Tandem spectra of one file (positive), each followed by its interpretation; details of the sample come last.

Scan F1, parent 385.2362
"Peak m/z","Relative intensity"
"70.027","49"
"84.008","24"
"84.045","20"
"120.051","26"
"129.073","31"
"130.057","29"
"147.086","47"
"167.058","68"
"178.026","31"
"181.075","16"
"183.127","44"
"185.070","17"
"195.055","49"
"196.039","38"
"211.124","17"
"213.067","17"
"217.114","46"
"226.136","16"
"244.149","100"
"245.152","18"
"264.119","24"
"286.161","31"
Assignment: By mass alone: 84.045 C4H6NO+, 84.008 C3H2NO2+. Often a marker: 84.045 (glutamate or glutamine fragment); isomers are possible. tR 2.4 min.

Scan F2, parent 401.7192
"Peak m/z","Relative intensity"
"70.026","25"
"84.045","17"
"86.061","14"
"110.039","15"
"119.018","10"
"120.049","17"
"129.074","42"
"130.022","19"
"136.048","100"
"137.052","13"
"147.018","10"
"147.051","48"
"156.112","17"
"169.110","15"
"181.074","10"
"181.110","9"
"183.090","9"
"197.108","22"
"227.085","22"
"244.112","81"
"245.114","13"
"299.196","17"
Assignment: No annotation. tR 2.4 min.

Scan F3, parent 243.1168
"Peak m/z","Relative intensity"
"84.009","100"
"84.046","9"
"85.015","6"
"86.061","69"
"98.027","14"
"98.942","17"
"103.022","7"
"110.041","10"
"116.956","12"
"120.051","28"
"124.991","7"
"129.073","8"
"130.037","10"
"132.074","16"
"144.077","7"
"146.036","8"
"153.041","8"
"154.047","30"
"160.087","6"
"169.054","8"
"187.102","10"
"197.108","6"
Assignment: By mass alone: 144.077 C5H10N3O2+. tR 2.5 min.

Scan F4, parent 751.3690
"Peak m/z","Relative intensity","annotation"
"136.048","17",""
"166.062","29","C9H10O3+•"
"169.110","24",""
"197.107","28","C13H13N2+"
"209.072","14",""
"233.111","34",""
"261.108","56","C10H17N2O6+"
"262.111","9",""
"263.123","80","C10H19N2O6+"
"264.127","15",""
"326.160","56","C16H24NO6+"
"327.163","12",""
"342.172","12","C21H20N5+"
"343.184","9",""
"360.183","31",""
"374.163","10","C23H22N2O3+•"
"392.174","14",""
"461.234","20","C18H33N6O8+"
"489.230","100","C19H33N6O9+"
"490.234","30",""
"588.301","10","C29H42N5O8+ (C9H9NO2 lost)"
"751.368","78","precursor"
Assignment: Tentative composition C38H51N6O10+. This spectrum alone may not be enough to confirm it. Estimated probability 0.67. tR 3.1 min.
Chance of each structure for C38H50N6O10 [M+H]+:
  49% CC(C)C(NC(=O)C1CCCN1C(=O)C(N)Cc1ccc(O)cc1)C(=O)NC(CCC(=O)O)C(=O)N1CCCC1C(=O)NC(Cc1ccccc1)C(=O)O
  51% none of these

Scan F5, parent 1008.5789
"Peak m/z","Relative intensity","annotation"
"226.101","12",""
"230.096","13",""
"325.175","9","C16H25N2O5+"
"329.170","6","C15H25N2O6+"
"339.193","13",""
"438.266","10",""
"468.240","22",""
"469.243","6",""
"567.312","34",""
"568.315","11",""
"581.328","19",""
"582.332","5",""
"652.404","10",""
"680.400","68",""
"681.402","25",""
"682.406","6",""
"751.473","10",""
"752.475","4",""
"779.469","100",""
"780.473","43",""
"781.475","11",""
"1008.577","62","precursor"
Assignment: [M+H]+ of C46H77N11O14; a weak lead is CCC(C)C(NC(=O)C(CCC(=O)O)NC(=O)C(CC(C)C)NC(=O)C(CCC(N)=O)NC(=O)C1CCCN1C(=O)C(N)C(C)C)C(=O)NC(C(=O)N1CCCC1C(=O)NC(CC(N)=O)C(=O)O)C(C)C or something close to it. A better scan would help confirm this. Estimated probability 0.52. tR 3.1 min.
Chance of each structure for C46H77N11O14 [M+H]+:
  52% CCC(C)C(NC(=O)C(CCC(=O)O)NC(=O)C(CC(C)C)NC(=O)C(CCC(N)=O)NC(=O)C1CCCN1C(=O)C(N)C(C)C)C(=O)NC(C(=O)N1CCCC1C(=O)NC(CC(N)=O)C(=O)O)C(C)C
  48% none of these

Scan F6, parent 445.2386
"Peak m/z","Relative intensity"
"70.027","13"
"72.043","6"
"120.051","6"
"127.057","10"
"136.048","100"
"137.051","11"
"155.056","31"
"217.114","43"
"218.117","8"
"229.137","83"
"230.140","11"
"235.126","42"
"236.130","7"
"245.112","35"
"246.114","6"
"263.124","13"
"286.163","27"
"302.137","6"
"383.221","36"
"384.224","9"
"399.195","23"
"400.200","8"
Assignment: Probably not a sample metabolite as such: magnesium adduct ion, MgC17H38N2O8Na+. Estimated probability 0.53. tR 3.4 min.

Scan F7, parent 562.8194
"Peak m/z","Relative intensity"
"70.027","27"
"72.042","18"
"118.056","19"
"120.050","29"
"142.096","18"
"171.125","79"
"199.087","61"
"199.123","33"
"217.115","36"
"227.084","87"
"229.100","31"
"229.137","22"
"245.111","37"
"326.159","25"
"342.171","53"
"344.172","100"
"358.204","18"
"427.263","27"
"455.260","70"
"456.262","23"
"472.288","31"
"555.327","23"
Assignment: No confident match or formula. tR 3.4 min.

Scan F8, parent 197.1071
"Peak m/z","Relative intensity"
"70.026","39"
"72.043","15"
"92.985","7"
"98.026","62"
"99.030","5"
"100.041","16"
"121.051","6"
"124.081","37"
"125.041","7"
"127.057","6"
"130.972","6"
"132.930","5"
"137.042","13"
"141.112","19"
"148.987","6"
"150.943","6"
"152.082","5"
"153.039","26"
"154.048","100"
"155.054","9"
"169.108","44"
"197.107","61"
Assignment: No annotation. tR 3.6 min.

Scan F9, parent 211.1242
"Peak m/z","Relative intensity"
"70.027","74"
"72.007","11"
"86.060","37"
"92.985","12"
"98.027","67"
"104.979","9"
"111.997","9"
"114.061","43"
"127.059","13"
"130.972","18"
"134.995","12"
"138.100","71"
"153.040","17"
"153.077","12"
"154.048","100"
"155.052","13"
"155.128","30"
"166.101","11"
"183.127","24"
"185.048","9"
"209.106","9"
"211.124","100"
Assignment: No confident match or formula. tR 3.7 min.

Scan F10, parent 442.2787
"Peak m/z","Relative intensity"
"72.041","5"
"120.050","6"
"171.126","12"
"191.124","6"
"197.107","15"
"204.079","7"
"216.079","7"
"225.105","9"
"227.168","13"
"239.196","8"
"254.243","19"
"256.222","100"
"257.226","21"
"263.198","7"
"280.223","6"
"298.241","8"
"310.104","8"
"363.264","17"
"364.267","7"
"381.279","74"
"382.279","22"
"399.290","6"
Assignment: Candidate ion formulas, none certain: C27H40NO2S+ 0.08. tR 3.7 min.

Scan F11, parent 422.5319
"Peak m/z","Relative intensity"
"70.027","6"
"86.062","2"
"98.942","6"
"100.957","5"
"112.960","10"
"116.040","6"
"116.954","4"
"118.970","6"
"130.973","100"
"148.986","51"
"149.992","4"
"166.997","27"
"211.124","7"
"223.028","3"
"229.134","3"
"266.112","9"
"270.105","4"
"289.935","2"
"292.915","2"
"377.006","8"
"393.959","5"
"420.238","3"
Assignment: Likely inorganic or metal-containing ion. Estimated probability 0.80. tR 3.8 min.

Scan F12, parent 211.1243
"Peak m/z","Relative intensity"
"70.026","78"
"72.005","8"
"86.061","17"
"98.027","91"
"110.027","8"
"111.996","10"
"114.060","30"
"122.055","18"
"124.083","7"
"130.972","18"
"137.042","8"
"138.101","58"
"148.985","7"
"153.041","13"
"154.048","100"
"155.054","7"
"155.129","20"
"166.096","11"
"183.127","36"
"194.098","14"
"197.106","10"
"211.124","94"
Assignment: Mass differences fit NH3 to 194.098. tR 4.2 min.

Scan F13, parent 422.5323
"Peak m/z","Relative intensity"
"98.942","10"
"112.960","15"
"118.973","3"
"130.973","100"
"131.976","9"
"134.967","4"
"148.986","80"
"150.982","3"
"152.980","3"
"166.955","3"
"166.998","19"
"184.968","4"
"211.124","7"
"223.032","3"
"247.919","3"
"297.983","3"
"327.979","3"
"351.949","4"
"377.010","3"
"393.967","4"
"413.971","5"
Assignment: Likely inorganic or metal-containing ion. Estimated probability 0.80. tR 4.4 min.

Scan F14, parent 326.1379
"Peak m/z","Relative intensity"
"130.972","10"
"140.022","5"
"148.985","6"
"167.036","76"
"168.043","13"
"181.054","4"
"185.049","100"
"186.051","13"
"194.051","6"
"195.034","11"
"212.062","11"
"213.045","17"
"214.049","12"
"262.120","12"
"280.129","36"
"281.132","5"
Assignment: C19H20NO4+; most likely C19H19NO4 as [M+H]+. No structure assigned. tR 4.7 min.

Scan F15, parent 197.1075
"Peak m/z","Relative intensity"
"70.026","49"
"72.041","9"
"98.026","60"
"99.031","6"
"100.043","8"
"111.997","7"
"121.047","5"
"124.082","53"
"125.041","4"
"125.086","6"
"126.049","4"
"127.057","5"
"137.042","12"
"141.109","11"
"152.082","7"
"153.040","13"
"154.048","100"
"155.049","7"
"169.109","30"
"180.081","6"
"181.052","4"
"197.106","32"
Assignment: Unknown. tR 5.0 min.

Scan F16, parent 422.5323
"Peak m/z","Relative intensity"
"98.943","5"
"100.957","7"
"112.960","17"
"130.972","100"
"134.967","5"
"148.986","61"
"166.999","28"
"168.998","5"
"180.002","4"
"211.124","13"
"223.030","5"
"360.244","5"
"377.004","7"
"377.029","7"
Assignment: Likely inorganic or metal-containing ion. Estimated probability 0.80. tR 5.0 min.

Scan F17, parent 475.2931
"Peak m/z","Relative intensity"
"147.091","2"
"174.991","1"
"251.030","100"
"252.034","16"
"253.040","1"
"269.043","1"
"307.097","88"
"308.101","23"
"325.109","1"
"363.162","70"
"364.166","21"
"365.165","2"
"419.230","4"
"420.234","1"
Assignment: Tentative composition C26H35N8O+. Another ion of the same compound would help confirm this. Some main peaks are unassigned, so the spectrum may be mixed. tR 5.7 min.

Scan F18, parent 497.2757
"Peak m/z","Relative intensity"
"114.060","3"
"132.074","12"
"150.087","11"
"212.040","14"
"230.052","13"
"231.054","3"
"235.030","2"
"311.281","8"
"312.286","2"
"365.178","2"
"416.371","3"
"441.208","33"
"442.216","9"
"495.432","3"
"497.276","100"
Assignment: Tentative composition C26H34N8NaO+. A better scan would help confirm this. tR 5.7 min.

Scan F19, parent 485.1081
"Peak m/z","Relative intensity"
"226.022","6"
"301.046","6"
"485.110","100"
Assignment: Likely siloxane background ion. A better scan would help confirm this. Estimated probability 0.93. tR 5.8 min.

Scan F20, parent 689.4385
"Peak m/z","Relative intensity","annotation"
"83.048","2",""
"95.052","2",""
"97.069","1",""
"111.086","2",""
"176.972","2",""
"194.982","100",""
"195.987","5",""
"196.985","3",""
"299.247","2",""
"401.203","2",""
"447.206","2",""
"483.234","1",""
"493.250","1",""
"495.438","24","C29H60NaO4+ (C5H7O6P lost)"
"496.439","7",""
"497.440","2",""
"517.421","3",""
"518.430","2",""
"535.432","3",""
"551.492","3",""
"686.436","1",""
"689.435","13","precursor"
Assignment: Tentative composition C34H67NaO10P+. tR 6.0 min.

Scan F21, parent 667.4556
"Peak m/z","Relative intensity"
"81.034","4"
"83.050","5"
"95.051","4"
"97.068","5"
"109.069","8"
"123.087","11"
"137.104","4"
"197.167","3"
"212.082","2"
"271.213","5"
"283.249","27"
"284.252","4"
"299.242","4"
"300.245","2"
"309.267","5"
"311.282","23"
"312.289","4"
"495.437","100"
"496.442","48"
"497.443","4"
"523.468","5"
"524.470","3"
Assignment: Tentative composition C34H68O10P+. A better scan would help confirm this. tR 6.1 min.

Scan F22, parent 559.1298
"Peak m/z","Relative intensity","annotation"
"207.014","2",""
"223.047","4",""
"224.046","1",""
"225.040","3",""
"227.025","2",""
"263.128","2",""
"281.036","2",""
"283.035","1",""
"284.997","2",""
"285.992","1",""
"286.996","3",""
"299.050","3",""
"301.046","1",""
"303.048","1",""
"355.059","4",""
"357.062","7",""
"358.054","2","C21H12NO3S+"
"360.183","4","C23H24N2O2+•"
"361.194","1",""
"373.085","1",""
"557.410","1",""
"559.130","100","precursor"
Assignment: Tentative composition C26H25ClN6NaO3S+. A better scan would help confirm this. Estimated probability 0.69. tR 6.2 min.
Chance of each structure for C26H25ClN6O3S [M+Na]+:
  8% N#CCCN(C1CCCC1)S(=O)(=O)c1ccc(Nc2ncc3c(n2)-c2ccc(Cl)cc2NC(=O)C3)cc1
  3% [C-]#[N+]CCN(C1CCCC1)S(=O)(=O)c1ccc(Nc2ncc3c(n2)-c2ccc(Cl)cc2NC(=O)C3)cc1
  89% none of these

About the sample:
Sample origin: Staphylococcus sp.
MS platform: impact HD
Study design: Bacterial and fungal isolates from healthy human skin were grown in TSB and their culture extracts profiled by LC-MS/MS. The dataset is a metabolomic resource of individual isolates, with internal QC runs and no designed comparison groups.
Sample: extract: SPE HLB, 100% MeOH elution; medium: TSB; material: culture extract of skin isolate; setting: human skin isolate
Project: Human Skin Microbiome Isolates
